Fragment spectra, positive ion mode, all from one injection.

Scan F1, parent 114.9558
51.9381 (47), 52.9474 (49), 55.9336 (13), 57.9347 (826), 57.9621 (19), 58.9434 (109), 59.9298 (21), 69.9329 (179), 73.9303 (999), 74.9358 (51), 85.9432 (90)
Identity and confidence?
Likely inorganic or metal-containing ion. (p = 0.80).

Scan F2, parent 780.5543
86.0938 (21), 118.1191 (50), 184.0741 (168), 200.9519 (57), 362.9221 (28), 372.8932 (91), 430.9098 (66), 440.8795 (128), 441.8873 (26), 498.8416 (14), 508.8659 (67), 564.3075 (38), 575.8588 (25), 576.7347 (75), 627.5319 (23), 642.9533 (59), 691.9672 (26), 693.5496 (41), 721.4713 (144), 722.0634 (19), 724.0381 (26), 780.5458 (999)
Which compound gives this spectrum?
Likely formula C44H78NO8P ([M+H]+, ion C44H79NO8P+).

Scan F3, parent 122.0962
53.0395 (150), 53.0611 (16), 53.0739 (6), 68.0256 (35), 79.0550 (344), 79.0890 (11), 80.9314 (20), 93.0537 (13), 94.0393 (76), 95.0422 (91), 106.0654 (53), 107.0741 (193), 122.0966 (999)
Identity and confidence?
Likely formula C8H11N ([M+H]+, ion C8H12N+). This scan alone may not settle the call. (p = 0.87).
Assigned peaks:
122.0966 C8H12N+ (precursor)
106.0654 C7H8N+ (CH4 lost)
79.0550 C6H7+ (C2H5N lost)
53.0395 C4H5+ (C4H7N lost)
Structure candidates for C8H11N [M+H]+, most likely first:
2,4,6-Trimethylpyridine, Cc1cc(C)nc(C)c1 0.23
2,6-Xylidine, Cc1cccc(C)c1N 0.09
2,3-Xylidine, Cc1cccc(N)c1C 0.08
something else 0.60

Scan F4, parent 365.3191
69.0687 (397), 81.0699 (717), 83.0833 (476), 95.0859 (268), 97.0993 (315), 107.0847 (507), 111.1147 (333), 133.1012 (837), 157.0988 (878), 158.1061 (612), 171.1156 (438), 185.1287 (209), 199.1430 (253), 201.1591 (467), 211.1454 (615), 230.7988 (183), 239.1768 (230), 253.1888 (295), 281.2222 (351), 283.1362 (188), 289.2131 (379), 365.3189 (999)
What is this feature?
Small ions: 133.1012 C10H13+, 95.0859 C7H11+, 81.0699 C6H9+, 69.0687 C5H9+. No formula scored well. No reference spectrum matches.

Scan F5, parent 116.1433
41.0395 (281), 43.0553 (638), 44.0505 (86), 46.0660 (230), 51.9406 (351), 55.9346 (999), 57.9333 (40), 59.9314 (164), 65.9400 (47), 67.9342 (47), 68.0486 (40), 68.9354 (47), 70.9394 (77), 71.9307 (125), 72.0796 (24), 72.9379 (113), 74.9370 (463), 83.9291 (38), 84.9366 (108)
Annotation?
Likely formula C7H17N ([M+H]+, ion C7H18N+). Some main peaks are unassigned, so the spectrum may be mixed.

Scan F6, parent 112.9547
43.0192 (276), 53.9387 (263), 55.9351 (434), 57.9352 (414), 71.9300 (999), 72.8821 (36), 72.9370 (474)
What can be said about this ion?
Likely inorganic or metal-containing ion. (p = 0.80).

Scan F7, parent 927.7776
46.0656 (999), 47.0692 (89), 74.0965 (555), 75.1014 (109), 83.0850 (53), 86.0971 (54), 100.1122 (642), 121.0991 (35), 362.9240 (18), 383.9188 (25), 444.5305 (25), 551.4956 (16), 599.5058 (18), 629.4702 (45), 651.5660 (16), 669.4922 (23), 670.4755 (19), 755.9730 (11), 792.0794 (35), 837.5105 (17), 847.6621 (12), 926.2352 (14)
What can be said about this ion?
Small ions: 100.1122 C6H14N+, 86.0971 C5H12N+, 83.0850 C6H11+, 74.0965 C4H12N+, 46.0656 C2H8N+. No formula scored well. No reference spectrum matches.

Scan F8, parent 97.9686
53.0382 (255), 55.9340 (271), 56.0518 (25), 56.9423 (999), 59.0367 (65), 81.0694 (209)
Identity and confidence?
Likely inorganic or metal-containing ion. (p = 0.80).

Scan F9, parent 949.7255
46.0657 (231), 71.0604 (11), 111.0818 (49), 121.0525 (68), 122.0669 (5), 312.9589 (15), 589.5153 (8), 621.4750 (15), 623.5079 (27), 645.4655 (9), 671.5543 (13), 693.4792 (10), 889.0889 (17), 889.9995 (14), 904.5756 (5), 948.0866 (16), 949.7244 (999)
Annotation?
Tentative composition C61H98NaO6+. Another ion of the same compound would help confirm this.

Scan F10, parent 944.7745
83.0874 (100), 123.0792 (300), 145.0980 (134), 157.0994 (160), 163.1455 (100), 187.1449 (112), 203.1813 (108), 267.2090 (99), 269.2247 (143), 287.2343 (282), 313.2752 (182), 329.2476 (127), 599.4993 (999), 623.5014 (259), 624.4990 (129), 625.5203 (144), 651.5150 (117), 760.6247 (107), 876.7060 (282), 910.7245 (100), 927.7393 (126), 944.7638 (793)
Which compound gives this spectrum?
Tentative composition C61H102NO6+. Class: Glycerolipids. (p = 0.81).
Assigned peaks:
944.7638 C61H102NO6+ (precursor)
927.7393 C61H99O6+ (NH3 lost)
910.7245 C60H96NO5+ (CH6O lost)
876.7060 C56H94NO6+ (C5H8 lost)
760.6247 C50H82NO4+
625.5203 C41H69O4+
624.4990 C40H66NO4+
623.5014 C41H67O4+
599.4993 C39H67O4+
329.2476 C22H33O2+
287.2343 C20H31O+
269.2247 C20H29+
267.2090 C20H27+
123.0792 C8H11O+

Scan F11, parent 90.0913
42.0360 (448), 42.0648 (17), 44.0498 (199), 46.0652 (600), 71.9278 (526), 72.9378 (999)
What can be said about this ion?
Tentative composition C4H12NO+. The call may need more than this one scan. Some main peaks are unassigned, so the spectrum may be mixed.

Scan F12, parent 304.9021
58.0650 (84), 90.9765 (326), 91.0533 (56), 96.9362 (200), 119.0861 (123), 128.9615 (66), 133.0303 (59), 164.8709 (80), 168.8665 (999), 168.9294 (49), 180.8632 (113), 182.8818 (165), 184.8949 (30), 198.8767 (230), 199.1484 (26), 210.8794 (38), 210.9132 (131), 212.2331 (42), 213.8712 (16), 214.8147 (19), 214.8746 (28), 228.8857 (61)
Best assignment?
Likely inorganic or metal-containing ion. (p = 0.80).

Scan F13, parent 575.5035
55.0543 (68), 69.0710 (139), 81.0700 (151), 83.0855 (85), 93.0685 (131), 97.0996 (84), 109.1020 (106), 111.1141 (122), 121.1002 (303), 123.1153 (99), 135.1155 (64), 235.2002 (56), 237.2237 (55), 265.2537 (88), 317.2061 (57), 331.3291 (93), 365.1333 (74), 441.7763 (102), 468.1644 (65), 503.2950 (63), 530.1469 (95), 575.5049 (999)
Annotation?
Tentative composition C37H67O4+. (p = 0.57).
Assigned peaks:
575.5049 C37H67O4+ (precursor)
265.2537 C18H33O+
135.1155 C10H15+
123.1153 C9H15+
121.1002 C9H13+
109.1020 C8H13+
93.0685 C7H9+
83.0855 C6H11+
81.0700 C6H9+
69.0710 C5H9+
55.0543 C4H7+

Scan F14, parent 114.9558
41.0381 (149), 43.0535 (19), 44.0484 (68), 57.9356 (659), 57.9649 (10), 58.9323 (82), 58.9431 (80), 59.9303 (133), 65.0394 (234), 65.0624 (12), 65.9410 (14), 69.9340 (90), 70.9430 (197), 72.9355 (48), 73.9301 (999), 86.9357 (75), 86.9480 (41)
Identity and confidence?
Likely inorganic or metal-containing ion. (p = 0.80).

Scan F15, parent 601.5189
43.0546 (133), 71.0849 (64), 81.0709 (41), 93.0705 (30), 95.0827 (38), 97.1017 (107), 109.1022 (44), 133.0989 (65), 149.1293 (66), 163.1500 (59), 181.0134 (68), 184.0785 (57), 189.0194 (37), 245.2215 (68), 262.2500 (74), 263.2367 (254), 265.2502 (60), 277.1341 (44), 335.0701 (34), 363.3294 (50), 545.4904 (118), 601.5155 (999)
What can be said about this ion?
Tentative composition C39H69O4+. Class: Glycerolipids. (p = 0.81).
Assigned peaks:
601.5155 C39H69O4+ (precursor)
545.4904 C36H65O3+ (C3H4O lost)
265.2502 C18H33O+
263.2367 C18H31O+
109.1022 C8H13+
97.1017 C7H13+
93.0705 C7H9+
81.0709 C6H9+
71.0849 C5H11+
43.0546 C3H7+

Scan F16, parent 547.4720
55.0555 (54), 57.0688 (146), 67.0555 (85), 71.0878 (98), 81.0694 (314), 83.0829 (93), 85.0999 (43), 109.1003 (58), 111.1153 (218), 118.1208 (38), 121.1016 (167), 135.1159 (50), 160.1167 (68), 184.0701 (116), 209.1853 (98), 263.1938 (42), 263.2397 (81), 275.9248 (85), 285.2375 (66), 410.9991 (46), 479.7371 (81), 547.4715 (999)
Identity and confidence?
Small ions: 121.1016 C9H13+, 85.0999 C6H13+, 81.0694 C6H9+, 57.0688 C4H9+. No formula scored well. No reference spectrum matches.

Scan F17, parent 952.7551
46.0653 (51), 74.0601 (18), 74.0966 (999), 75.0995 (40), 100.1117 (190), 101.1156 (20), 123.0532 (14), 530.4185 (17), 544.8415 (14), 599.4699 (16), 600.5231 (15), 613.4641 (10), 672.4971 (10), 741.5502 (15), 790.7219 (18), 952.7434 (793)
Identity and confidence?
Small ions: 100.1117 C6H14N+, 74.0966 C4H12N+, 46.0653 C2H8N+. No formula scored well. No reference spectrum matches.

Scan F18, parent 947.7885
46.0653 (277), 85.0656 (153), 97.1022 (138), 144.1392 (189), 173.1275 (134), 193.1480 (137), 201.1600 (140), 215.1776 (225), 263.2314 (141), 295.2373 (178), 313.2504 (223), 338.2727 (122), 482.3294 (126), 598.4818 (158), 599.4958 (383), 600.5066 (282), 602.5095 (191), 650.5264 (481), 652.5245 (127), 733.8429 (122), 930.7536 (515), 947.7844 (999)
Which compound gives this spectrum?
Tentative composition C61H104NO6+. Class: Glycerolipids. The selected precursor is its M+1 isotope peak. (p = 0.81).

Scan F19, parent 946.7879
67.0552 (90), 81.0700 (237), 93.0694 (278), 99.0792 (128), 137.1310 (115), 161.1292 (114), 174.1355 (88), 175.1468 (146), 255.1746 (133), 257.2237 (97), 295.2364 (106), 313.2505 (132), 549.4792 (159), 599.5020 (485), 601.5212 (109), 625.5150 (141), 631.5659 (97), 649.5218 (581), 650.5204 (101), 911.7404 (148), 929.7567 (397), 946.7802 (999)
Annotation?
Tentative composition C61H104NO6+. Class: Glycerolipids. (p = 0.82).
Assigned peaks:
946.7802 C61H104NO6+ (precursor)
929.7567 C61H101O6+ (NH3 lost)
911.7404 C61H99O5+ (H2O + NH3 lost)
649.5218 C43H69O4+
631.5659 C41H75O4+
625.5150 C41H69O4+
599.5020 C39H67O4+
313.2505 C22H33O+
255.1746 C18H23O+
175.1468 C13H19+
137.1310 C10H17+
99.0792 C6H11O+
93.0694 C7H9+
81.0700 C6H9+
67.0552 C5H7+

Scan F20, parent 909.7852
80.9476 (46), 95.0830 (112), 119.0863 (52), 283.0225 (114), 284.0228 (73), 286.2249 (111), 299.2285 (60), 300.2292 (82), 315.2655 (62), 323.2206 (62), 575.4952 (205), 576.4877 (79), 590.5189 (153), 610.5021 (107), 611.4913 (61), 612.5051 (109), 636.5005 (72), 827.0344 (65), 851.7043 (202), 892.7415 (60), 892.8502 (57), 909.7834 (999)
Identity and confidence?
Small ions: 119.0863 C9H11+. No formula scored well. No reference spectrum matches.

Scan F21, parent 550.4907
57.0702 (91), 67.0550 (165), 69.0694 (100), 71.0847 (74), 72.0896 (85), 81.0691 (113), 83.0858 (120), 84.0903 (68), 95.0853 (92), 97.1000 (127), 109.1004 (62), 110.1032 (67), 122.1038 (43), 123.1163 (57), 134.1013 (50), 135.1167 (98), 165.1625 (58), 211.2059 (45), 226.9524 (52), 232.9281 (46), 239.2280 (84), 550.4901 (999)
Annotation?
Small ions: 135.1167 C10H15+, 123.1163 C9H15+, 97.1000 C7H13+, 95.0853 C7H11+, 83.0858 C6H11+, 71.0847 C5H11+, 69.0694 C5H9+, 67.0550 C5H7+, 57.0702 C4H9+. No formula scored well. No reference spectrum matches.

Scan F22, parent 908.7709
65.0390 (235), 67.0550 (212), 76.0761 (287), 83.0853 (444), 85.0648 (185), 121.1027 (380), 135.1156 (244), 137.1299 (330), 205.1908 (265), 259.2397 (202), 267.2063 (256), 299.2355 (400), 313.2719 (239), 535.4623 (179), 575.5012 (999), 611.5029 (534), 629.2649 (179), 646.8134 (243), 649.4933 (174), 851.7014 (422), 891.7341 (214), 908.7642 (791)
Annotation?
Tentative composition C58H102NO6+. Class: Glycerolipids. (p = 0.84).
Assigned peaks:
908.7642 C58H102NO6+ (precursor)
611.5029 C40H67O4+
575.5012 C37H67O4+
313.2719 C19H37O3+
299.2355 C21H31O+
259.2397 C19H31+
135.1156 C10H15+
85.0648 C5H9O+
83.0853 C6H11+
67.0550 C5H7+
65.0390 C5H5+

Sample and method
Sample origin: Homo sapiens
Instrument: 6545 Q-TOF LC/MS
Study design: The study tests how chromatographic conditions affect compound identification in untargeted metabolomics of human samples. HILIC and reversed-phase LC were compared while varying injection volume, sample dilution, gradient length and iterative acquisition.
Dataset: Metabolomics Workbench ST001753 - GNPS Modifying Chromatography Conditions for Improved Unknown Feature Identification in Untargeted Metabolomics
